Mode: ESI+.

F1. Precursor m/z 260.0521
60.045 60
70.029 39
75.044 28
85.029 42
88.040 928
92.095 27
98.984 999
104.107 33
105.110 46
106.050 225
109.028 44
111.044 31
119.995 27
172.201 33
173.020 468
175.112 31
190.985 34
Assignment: Tentatively glycero-3-phosphoserine, NC(COP(=O)(O)OCC(O)CO)C(=O)O (C6H14NO8P, [M+H]+). Likely class: Glycerophospholipids. This scan alone may not settle the call. Confidence 0.65. RT 126 s.
Possible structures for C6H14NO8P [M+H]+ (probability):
- glycero-3-phosphoserine, NC(COP(=O)(O)OCC(O)CO)C(=O)O (65%)
- NC(COP(=O)(O)OC(CO)CO)C(=O)O (3%)
- other (32%)

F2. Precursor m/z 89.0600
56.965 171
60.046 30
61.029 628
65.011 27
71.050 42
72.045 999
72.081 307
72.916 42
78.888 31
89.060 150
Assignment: Mass differences fit C2H4 to 61.029. Ion formula C4H9O2+; adduct and structure open. This scan alone may not settle the call. Much of the strong signal is not assigned to this ion. RT 127 s.

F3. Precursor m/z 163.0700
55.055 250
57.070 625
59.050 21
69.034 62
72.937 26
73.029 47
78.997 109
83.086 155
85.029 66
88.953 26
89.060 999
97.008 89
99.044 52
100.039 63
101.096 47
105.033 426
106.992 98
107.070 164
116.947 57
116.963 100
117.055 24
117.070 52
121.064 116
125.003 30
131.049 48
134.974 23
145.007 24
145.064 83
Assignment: Low-mass fragments fit 107.070 C4H11O3+, 100.039 C4H6NO2+, 89.060 C4H9O2+, 85.029 C4H5O2+. Formula: undetermined. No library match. RT 127 s.

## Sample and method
The study covers: Bacteria, Fungi
Acquired on: Q Exactive Plus
Setting: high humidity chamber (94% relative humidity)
Material: building material coupon swab
Dataset: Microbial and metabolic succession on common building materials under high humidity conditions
